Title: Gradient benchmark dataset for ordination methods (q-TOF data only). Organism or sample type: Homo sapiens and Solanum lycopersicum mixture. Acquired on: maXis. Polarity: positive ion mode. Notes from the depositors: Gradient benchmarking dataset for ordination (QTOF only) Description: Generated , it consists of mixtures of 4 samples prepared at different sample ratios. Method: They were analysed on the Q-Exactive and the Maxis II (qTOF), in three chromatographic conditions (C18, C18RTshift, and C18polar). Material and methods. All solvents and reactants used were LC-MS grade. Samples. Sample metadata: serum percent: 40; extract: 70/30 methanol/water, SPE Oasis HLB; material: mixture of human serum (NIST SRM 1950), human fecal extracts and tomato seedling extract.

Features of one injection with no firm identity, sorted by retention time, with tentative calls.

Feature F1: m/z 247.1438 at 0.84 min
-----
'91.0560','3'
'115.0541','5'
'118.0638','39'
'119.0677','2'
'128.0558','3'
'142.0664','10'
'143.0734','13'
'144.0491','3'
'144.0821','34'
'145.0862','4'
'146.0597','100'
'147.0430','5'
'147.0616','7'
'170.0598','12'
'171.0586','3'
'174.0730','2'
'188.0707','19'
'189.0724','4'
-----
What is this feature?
Losses from the precursor: C3H9N to 188.0707. Small ions: 115.0541 C9H7+.

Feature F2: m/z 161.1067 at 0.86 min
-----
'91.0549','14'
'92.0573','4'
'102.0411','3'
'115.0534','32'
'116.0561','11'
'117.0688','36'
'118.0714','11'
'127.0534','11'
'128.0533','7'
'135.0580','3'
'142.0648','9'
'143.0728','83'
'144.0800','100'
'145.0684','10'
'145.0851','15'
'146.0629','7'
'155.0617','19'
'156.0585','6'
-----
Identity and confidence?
Likely Tryptamine, NCCc1c[nH]c2ccccc12 (C10H12N2, [M+H]+). Class: Indoles and derivatives.
Structure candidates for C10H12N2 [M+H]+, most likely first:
  Tryptamine, NCCc1c[nH]c2ccccc12 0.83
  none of these 0.17
Assigned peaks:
  m/z 91.0549 C7H7+ (C3H6N2 lost)
  m/z 115.0534 C9H7+ (CH6N2 lost)
  m/z 117.0688 C9H9+ (CH4N2 lost)
  m/z 143.0728 C10H9N+•
  m/z 144.0800 C10H10N+ (NH3 lost)

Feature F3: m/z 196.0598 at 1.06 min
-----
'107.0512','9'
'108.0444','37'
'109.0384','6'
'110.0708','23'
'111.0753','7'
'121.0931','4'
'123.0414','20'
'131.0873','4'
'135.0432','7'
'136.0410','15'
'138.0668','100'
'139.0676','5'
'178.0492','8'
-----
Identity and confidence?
[M+H]+ of C9H9NO4; best candidate, uncertain: N-Acetyl Mesalazine, CC(=O)Nc1ccc(O)c(C(=O)O)c1.
Structure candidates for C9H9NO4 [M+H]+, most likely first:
  N-Acetyl Mesalazine, CC(=O)Nc1ccc(O)c(C(=O)O)c1 0.59
  4-acetamidosalicylic acid, CC(=O)Nc1ccc(C(=O)O)c(O)c1 0.04
  none of these 0.37
Assigned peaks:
  m/z 108.0444 C6H6NO+ (C3H4O3 lost)
  m/z 135.0432 C8H7O2+ (CH3NO2 lost)
  m/z 138.0668 C8H10O2+•
  m/z 178.0492 C9H8NO3+ (H2O lost)

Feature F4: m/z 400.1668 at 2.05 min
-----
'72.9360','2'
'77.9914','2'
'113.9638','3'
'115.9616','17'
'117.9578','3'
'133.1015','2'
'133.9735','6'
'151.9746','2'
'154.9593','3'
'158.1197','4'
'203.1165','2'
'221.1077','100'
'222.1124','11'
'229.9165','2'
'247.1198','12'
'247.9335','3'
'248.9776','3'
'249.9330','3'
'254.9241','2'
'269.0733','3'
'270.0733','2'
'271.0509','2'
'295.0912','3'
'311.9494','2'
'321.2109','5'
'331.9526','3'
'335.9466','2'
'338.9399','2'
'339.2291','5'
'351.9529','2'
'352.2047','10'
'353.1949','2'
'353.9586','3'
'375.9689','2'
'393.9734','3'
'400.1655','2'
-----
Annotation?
Likely Quetiapine Sulfoxide, [O-][S+]1c2ccccc2N=C(N2CCN(CCOCCO)CC2)c2ccccc21 (C21H25N3O3S, [M+H]+). Class: Benzothiazepines. This scan alone may not settle the call.
Structure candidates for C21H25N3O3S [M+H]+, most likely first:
  Quetiapine Sulfoxide, [O-][S+]1c2ccccc2N=C(N2CCN(CCOCCO)CC2)c2ccccc21 0.73
  [O-][N+]1(CCOCCO)CCN(C2=Nc3ccccc3Sc3ccccc32)CC1 0.06
  none of these 0.21
Assigned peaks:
  m/z 221.1077 C15H13N2+ (C6H13NO3S lost)
  m/z 247.1198 C14H17NO3+•
  m/z 400.1655 C21H26N3O3S+ precursor

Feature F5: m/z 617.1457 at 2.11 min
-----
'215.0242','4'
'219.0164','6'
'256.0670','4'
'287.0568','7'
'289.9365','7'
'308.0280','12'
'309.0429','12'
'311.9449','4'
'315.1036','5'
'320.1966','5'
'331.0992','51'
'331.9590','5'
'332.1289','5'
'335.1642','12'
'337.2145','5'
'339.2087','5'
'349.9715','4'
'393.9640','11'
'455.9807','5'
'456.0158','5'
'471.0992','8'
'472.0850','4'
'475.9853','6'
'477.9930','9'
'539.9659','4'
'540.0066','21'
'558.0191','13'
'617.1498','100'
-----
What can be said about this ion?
Tentatively kaempferol-3-O-rutinoside, CC1OC(OCC2OC(Oc3c(-c4ccc(O)cc4)oc4cc(O)cc(O)c4c3=O)C(O)C(O)C2O)C(O)C(O)C1O or a related isomer (C27H30O15, [M+Na]+). Class: Flavonoids.
Structure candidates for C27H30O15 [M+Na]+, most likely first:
  kaempferol-3-O-rutinoside, CC1OC(OCC2OC(Oc3c(-c4ccc(O)cc4)oc4cc(O)cc(O)c4c3=O)C(O)C(O)C2O)C(O)C(O)C1O 0.37
  CC1OC(OC2C(Oc3c(-c4ccc(O)c(O)c4)oc4cccc(O)c4c3=O)OC(CO)C(O)C2O)C(O)C(O)C1O 0.03
  none of these 0.60
Assigned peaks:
  m/z 308.0280 C15H9NaO6+•
  m/z 309.0429 C8H14NaO11+
  m/z 315.1036 C12H20NaO8+
  m/z 331.0992 C12H20NaO9+
  m/z 335.1642 C22H23O3+
  m/z 617.1498 C27H30NaO15+ precursor

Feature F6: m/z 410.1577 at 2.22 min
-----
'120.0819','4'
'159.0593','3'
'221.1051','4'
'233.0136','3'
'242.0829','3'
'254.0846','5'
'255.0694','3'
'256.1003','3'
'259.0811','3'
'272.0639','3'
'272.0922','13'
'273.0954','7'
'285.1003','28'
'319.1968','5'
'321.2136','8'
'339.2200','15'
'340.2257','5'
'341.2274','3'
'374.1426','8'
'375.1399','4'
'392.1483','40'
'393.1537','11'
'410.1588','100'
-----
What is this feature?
Ion C23H24NO6+, likely [M+H]+ of C23H23NO6; structure open. This scan alone may not settle the call.
Assigned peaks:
  m/z 221.1051 C12H15NO3+•
  m/z 272.0922 C15H14NO4+ (C8H10O2 lost)
  m/z 285.1003 C16H15NO4+•
  m/z 392.1483 C23H22NO5+ (H2O lost)
  m/z 410.1588 C23H24NO6+ precursor

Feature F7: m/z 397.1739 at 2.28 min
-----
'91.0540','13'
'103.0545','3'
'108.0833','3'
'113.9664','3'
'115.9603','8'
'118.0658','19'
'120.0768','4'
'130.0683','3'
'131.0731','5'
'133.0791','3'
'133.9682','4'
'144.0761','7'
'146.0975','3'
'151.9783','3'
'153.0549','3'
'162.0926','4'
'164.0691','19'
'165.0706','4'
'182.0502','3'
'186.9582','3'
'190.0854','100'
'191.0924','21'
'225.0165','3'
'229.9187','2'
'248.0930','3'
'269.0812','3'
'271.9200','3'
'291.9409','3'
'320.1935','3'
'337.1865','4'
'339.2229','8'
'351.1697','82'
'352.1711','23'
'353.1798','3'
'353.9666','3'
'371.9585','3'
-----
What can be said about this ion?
Tentatively Benazeprilat, O=C(O)CN1C(=O)C(NC(CCc2ccccc2)C(=O)O)CCc2ccccc21 or a related isomer (C22H24N2O5, [M+H]+). This scan alone may not settle the call.
Structure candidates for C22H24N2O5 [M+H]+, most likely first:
  Benazeprilat, O=C(O)CN1C(=O)C(NC(CCc2ccccc2)C(=O)O)CCc2ccccc21 0.52
  none of these 0.48
Assigned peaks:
  m/z 91.0540 C7H7+
  m/z 118.0658 C8H8N+
  m/z 190.0854 C11H12NO2+
  m/z 351.1697 C21H23N2O3+ (CH2O2 lost)

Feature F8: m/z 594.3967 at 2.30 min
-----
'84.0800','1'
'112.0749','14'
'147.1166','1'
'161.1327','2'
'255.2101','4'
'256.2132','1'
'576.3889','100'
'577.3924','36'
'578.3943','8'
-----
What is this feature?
Best ion formula, uncertain: C33H56NO8+. Class: Steroids and steroid derivatives.
Assigned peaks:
  m/z 112.0749 C6H10NO+
  m/z 255.2101 C19H27+
  m/z 576.3889 C33H54NO7+ (H2O lost)

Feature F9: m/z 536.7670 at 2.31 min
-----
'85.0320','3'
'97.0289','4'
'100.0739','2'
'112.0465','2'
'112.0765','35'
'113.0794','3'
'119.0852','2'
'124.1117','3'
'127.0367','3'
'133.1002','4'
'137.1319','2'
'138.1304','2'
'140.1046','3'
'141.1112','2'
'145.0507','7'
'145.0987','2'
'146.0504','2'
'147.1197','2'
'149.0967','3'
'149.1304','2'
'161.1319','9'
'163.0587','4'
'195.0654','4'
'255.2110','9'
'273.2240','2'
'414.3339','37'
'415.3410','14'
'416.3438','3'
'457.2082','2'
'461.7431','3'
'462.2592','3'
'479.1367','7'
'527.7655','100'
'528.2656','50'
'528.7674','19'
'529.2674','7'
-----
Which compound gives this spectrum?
Small ions: 161.1319 C12H17+, 145.0507 C7H5N4+.

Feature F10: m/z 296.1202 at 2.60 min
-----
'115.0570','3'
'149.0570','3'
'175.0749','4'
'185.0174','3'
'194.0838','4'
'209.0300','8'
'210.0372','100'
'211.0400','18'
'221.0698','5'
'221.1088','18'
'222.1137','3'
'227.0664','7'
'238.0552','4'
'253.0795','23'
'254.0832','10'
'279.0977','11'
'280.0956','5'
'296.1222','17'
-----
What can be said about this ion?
Likely c1ccc2c(c1)N=C(N1CCNCC1)c1ccccc1S2 (C17H17N3S, [M+H]+). Class: Benzothiazepines. This scan alone may not settle the call.
Structure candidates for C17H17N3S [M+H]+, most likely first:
  c1ccc2c(c1)N=C(N1CCNCC1)c1ccccc1S2 0.85
  none of these 0.15
Assigned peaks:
  m/z 210.0372 C13H8NS+ from *C1=Nc2ccccc2Sc2ccccc21
  m/z 253.0795 C15H13N2S+ (C2H5N lost)
  m/z 296.1222 C17H18N3S+ precursor

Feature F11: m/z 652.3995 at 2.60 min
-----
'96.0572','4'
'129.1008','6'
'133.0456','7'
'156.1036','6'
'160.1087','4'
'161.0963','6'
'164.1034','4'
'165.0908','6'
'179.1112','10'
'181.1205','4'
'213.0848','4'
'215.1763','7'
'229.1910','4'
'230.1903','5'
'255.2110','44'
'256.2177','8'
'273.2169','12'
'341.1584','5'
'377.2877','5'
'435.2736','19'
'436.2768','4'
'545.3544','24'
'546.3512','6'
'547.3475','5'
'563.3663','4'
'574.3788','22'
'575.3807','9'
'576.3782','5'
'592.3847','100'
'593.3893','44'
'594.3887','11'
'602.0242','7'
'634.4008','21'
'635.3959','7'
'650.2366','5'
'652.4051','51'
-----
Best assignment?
Ion C35H58NO10+, likely [M+H]+ of C35H57NO10; structure open.
Structure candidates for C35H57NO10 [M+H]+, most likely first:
  CC(=O)OC1CC(CO)CNC12OC1CC3C4CCC5CC(OC6OC(CO)C(O)C(O)C6O)CCC5(C)C4CCC3(C)C1C2C (in silico) 0.21
  none of these 0.79
Assigned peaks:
  m/z 161.0963 C11H13O+
  m/z 165.0908 C10H13O2+
  m/z 230.1903 C16H24N+
  m/z 255.2110 C19H27+
  m/z 341.1584 C17H25O7+
  m/z 435.2736 C25H39O6+
  m/z 545.3544 C28H51NO9+•
  m/z 547.3475 C28H51O10+ (C7H7N lost)
  m/z 592.3847 C33H54NO8+ (C2H4O2 lost)
  m/z 652.4051 C35H58NO10+ precursor

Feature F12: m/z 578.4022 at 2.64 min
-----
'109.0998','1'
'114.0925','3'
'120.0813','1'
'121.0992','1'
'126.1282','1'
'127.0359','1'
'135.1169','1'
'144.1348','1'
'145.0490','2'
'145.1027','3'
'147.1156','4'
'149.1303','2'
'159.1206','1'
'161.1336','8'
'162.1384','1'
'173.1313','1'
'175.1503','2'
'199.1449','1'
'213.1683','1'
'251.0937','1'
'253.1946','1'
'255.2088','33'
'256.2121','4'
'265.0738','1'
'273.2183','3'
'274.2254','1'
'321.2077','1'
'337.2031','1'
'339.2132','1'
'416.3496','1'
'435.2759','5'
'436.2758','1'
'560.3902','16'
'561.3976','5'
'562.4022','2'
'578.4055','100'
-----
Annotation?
The ion is C33H56NO7+. This scan alone may not settle the call.

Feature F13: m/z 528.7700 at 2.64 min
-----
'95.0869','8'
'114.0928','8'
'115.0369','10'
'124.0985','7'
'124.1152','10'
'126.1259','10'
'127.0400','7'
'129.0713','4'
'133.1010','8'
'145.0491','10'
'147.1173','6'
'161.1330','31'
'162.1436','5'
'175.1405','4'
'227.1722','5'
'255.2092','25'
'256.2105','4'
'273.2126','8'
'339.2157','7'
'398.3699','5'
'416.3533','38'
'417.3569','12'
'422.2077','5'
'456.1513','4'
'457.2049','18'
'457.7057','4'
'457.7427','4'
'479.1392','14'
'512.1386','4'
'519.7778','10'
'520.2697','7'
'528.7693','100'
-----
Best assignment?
Small ions: 161.1330 C12H17+, 147.1173 C11H15+, 133.1010 C10H13+.

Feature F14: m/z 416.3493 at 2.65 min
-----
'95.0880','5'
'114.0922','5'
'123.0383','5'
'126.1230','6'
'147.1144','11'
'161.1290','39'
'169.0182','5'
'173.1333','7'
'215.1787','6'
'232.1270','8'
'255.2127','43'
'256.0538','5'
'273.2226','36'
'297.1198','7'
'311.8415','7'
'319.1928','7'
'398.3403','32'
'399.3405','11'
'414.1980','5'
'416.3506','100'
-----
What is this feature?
The ion is C27H46NO2+. This scan alone may not settle the call.

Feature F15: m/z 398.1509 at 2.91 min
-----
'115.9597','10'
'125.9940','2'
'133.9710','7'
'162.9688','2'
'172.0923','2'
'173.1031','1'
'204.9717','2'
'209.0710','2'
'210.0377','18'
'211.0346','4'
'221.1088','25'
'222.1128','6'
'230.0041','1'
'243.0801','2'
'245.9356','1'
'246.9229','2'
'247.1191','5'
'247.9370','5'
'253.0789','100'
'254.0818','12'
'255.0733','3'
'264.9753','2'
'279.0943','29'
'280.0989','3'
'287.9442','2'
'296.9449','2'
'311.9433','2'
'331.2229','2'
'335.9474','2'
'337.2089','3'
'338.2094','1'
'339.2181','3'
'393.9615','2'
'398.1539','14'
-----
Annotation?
Likely O=C(O)COCCN1CCN(C2=Nc3ccccc3Sc3ccccc32)CC1 (C21H23N3O3S, [M+H]+). Class: Benzothiazepines.
Structure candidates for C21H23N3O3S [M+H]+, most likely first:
  O=C(O)COCCN1CCN(C2=Nc3ccccc3Sc3ccccc32)CC1 0.72
  none of these 0.28
Assigned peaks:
  m/z 210.0377 C13H8NS+ from *C1=Nc2ccccc2Sc2ccccc21
  m/z 253.0789 C15H13N2S+ (C6H11NO3 lost)
  m/z 279.0943 C17H15N2S+ (C4H9NO3 lost)
  m/z 398.1539 C21H24N3O3S+ precursor

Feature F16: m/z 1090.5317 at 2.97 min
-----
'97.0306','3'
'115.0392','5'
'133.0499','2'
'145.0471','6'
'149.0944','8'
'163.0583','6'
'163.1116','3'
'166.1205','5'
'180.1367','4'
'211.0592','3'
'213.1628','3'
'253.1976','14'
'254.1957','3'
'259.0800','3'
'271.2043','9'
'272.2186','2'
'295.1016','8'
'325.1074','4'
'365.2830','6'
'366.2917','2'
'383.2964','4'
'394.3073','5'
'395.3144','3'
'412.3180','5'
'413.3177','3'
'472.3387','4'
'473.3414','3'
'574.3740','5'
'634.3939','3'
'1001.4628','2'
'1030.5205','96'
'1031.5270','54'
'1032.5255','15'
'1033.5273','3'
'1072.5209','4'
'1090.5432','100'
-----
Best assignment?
Ion C52H84NO23+, likely [M+H]+ of C52H83NO23; structure open.
Structure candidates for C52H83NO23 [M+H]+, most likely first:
  CC(=O)OC1CC(C)CNC12OC1CC3C4CC=C5CC(OC6OC(CO)C(OC7OC(CO)C(O)C(OC8OCC(O)C(O)C8O)C7OC7OC(CO)C(O)C(O)C7O)C(O)C6O)CCC5(C)C4CCC3(C)C1C2C (in silico) 0.20
  none of these 0.80
Assigned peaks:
  m/z 115.0392 C5H7O3+
  m/z 271.2043 C19H27O+
  m/z 295.1016 C11H19O9+
  m/z 325.1074 C19H17O5+
  m/z 365.2830 C26H37O+
  m/z 1030.5205 C50H80NO21+ (C2H4O2 lost)
  m/z 1031.5270 C50H81NO21+•
  m/z 1090.5432 C52H84NO23+ precursor
